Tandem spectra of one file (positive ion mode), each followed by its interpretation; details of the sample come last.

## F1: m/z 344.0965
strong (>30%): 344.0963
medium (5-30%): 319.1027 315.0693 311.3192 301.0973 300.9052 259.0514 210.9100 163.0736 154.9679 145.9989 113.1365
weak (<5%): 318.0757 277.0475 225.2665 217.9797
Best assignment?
Tentative composition C18H16ClFN3O+. A better scan would help confirm this. Estimated probability 0.70. Observed at 2.5 min.
Chance of each structure for C18H15ClFN3O [M+H]+: Cc1ncc(CN)n1-c1ccc(Cl)cc1C(=O)c1ccccc1F 0.25 | something else 0.75
Peak formulas, by exact mass: 344.0963 C18H16ClFN3O+ (precursor) | 318.0757 C16H14ClFN3O+ (loss of C2H2) | 315.0693 C17H13ClFN2O+ (loss of CH3N)

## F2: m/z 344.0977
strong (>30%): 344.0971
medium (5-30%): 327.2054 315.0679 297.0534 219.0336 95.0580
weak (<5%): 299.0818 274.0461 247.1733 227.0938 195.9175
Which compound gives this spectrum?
Tentative composition C18H16ClFN3O+. A better scan would help confirm this. Observed at 2.5 min.

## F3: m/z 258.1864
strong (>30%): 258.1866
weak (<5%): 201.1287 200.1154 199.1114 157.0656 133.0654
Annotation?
Composition C17H24NO+; not identified further. Class: Morphinans. Estimated probability 1.00. Observed at 2.6 min.
Peak formulas, by exact mass: 258.1866 C17H24NO+ (precursor) | 199.1114 C14H15O+ (loss of C3H9N) | 157.0656 C11H9O+ | 133.0654 C9H9O+

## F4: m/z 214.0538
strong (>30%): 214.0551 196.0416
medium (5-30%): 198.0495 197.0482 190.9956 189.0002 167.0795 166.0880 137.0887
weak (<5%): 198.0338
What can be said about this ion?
Precursor loses H2O to 196.0416. Ranked ion formulas (unconfirmed): C9H12NO3S+ 0.62. The first would be C9H11NO3S as [M+H]+. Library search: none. Observed at 2.6 min.

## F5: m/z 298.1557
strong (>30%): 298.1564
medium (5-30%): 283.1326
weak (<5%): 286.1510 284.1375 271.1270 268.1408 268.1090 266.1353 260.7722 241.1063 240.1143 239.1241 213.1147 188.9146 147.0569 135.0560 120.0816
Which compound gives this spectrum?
Tentative composition C17H20N3O2+. A better scan would help confirm this. Estimated probability 0.73. Observed at 2.7 min.
Peak formulas, by exact mass: 298.1564 C17H20N3O2+ (precursor) | 268.1408 C16H18N3O+ (loss of CH2O) | 268.1090 C15H14N3O2+ (loss of C2H6) | 135.0560 C7H7N2O+ | 120.0816 C8H10N+

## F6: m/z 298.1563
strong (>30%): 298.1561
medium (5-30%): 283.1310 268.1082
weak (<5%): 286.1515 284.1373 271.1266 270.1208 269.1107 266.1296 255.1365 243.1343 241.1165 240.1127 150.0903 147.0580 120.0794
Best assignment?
C17H20N3O2+; most likely C17H19N3O2 as [M+H]+. No structure assigned. A better scan would help confirm this. Estimated probability 0.70. Observed at 2.7 min.
Peak formulas, by exact mass: 298.1561 C17H20N3O2+ (precursor) | 270.1208 C15H16N3O2+ (loss of C2H4) | 268.1082 C15H14N3O2+ (loss of C2H6) | 266.1296 C16H16N3O+ (loss of CH4O) | 240.1127 C14H14N3O+ (loss of C3H6O) | 150.0903 C9H12NO+ | 120.0794 C8H10N+

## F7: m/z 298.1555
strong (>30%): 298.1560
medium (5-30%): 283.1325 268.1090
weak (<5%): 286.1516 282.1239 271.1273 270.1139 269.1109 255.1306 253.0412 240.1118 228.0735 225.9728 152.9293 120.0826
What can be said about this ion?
C17H20N3O2+; most likely C17H19N3O2 as [M+H]+. No structure assigned. A better scan would help confirm this. Estimated probability 0.73. Observed at 2.7 min.
Peak formulas, by exact mass: 298.1560 C17H20N3O2+ (precursor) | 282.1239 C16H16N3O2+ (loss of CH4) | 268.1090 C15H14N3O2+ (loss of C2H6) | 240.1118 C14H14N3O+ (loss of C3H6O) | 228.0735 C12H10N3O2+ (loss of C5H10)

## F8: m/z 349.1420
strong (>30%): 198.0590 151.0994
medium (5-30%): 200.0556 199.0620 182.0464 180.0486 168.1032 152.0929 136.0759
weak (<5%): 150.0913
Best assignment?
Tentative composition C20H22NaO4+. This ion alone may not settle the call. Some main peaks are unassigned, so the spectrum may be mixed. Observed at 2.8 min.

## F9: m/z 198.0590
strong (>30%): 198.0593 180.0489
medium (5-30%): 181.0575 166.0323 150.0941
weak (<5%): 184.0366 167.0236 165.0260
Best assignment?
C9H12NO2S+; most likely C9H11NO2S as [M+H]+. No structure assigned. A better scan would help confirm this. Estimated probability 0.76. Observed at 2.8 min.
Peak formulas, by exact mass: 198.0593 C9H12NO2S+ (precursor) | 180.0489 C9H10NOS+ (loss of H2O) | 166.0323 C8H8NOS+ (loss of CH4O)

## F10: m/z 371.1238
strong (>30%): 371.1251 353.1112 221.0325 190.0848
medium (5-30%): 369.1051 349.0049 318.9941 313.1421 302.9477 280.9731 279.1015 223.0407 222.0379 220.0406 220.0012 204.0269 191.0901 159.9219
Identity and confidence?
Precursor loses H2O to 353.1112. Ranked ion formulas (unconfirmed): C19H19N2O6+ 0.70. The first would be C19H18N2O6 as [M+H]+. If C19H19N2O6+: assigned ions: 353.1112 C19H17N2O5+, 279.1015 C18H15O3+, 204.0269 C10H6NO4+, 190.0848 C11H12NO2+. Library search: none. Observed at 2.8 min.

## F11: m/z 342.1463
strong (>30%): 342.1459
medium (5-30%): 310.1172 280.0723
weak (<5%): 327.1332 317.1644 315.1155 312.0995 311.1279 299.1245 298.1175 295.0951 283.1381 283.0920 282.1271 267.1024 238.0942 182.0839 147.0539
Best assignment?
Precursor loses CH4O to 310.1172. Formula: undetermined. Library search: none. Observed at 2.8 min.

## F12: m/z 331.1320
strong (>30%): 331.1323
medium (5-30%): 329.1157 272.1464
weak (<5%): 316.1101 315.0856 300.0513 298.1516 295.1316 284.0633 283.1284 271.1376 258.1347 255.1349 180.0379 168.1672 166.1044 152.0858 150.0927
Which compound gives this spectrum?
Tentative composition C17H20N3O2S+. What was isolated is the M+1 isotope of that ion. Observed at 2.8 min.

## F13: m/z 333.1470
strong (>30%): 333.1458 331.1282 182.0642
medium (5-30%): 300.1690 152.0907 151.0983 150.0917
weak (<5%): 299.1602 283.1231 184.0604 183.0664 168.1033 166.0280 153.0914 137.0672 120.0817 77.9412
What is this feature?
Ranked ion formulas (unconfirmed): C14H25N2O5S+ 0.12. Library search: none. Observed at 2.9 min.

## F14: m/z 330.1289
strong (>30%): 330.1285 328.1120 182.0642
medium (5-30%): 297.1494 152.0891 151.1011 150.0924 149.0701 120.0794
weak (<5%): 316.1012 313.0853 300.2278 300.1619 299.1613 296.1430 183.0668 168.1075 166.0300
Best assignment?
[M+H]+ of C17H19N3O2S, probably Ufiprazole, COc1ccc2nc(SCc3ncc(C)c(OC)c3C)[nH]c2c1. Observed at 2.9 min.

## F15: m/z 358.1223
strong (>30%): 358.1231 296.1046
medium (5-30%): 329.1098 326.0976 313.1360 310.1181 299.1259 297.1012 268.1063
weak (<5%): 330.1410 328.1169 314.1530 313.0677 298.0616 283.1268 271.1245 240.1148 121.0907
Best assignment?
Precursor loses CH4O to 326.0976, CH4S to 310.1181. Ranked ion formulas (unconfirmed): C18H20N3O3S+ 0.54. The first would be C18H19N3O3S as [M+H]+. If C18H20N3O3S+: assigned ions: 326.0976 C17H16N3O2S+, 298.0616 C15H12N3O2S+, 297.1012 C17H17N2OS+, 283.1268 C17H19N2S+, 271.1245 C16H19N2S+, 268.1063 C15H14N3O2+. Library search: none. Observed at 3.0 min.

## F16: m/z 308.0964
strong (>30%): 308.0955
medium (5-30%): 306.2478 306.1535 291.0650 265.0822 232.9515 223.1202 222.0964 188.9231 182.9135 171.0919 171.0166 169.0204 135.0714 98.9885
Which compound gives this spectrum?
Tentative composition C18H15ClN3+. A better scan would help confirm this. Observed at 3.1 min.

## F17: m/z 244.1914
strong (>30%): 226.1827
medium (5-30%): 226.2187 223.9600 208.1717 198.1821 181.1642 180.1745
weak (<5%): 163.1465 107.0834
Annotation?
Composition C13H26NO3+; not identified further. A better scan would help confirm this. Observed at 3.4 min.

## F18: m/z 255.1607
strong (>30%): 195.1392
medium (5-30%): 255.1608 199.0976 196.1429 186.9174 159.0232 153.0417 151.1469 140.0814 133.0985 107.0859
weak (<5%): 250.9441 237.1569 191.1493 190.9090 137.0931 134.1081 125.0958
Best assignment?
C14H23O4+; most likely C14H22O4 as [M+H]+. No structure assigned. A better scan would help confirm this. Estimated probability 0.83. Observed at 3.7 min.
Peak formulas, by exact mass: 255.1608 C14H23O4+ (precursor) | 199.0976 C10H15O4+ (loss of C4H8) | 195.1392 C12H19O2+ (loss of C2H4O2) | 151.1469 C11H19+ | 125.0958 C8H13O+ | 107.0859 C8H11+

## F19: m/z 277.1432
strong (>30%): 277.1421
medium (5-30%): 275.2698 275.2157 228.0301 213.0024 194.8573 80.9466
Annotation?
Tentative composition C16H21O4+. A better scan would help confirm this. Observed at 3.7 min.

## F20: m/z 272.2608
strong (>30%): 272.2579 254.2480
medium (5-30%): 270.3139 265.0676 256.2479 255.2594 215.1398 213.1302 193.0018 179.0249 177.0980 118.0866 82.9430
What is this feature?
Composition C16H34NO2+; not identified further. A better scan would help confirm this. Estimated probability 0.95. Observed at 3.8 min.
Peak formulas, by exact mass: 272.2579 C16H34NO2+ (precursor) | 254.2480 C16H32NO+ (loss of H2O) | 118.0866 C5H12NO2+

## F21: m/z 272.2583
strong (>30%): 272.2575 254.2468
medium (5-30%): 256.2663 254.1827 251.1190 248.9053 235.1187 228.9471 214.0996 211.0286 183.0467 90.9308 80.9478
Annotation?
Tentative composition C16H34NO2+. Estimated probability 0.84. Observed at 3.8 min.
Peak formulas, by exact mass: 272.2575 C16H34NO2+ (precursor) | 254.2468 C16H32NO+ (loss of H2O)

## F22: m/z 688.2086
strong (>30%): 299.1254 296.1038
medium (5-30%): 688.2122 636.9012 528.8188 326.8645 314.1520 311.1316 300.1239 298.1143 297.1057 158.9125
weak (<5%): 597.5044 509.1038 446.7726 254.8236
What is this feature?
Ranked ion formulas (unconfirmed): C29H38NO18+ 0.38. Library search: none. Observed at 3.9 min.

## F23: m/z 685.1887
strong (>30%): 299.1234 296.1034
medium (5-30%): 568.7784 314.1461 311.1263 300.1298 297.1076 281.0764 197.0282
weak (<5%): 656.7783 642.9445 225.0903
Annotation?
Ranked ion formulas (unconfirmed): C35H34NaO13+ 0.11. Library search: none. Observed at 3.9 min.

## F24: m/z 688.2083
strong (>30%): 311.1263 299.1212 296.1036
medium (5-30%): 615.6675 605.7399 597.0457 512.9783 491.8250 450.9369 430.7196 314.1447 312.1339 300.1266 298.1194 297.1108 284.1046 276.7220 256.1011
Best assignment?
Ranked ion formulas (unconfirmed): C29H38NO18+ 0.33. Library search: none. Observed at 3.9 min.

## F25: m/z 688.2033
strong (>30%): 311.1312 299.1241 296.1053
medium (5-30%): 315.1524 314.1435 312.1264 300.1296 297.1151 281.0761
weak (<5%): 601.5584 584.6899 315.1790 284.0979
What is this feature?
Ranked ion formulas (unconfirmed): C36H34NO13+ 0.18. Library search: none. Observed at 3.9 min.

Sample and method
Organism or sample type: Homo sapiens
Instrument: maXis
Run type: standard
Study: DrugMetabolism
Tags: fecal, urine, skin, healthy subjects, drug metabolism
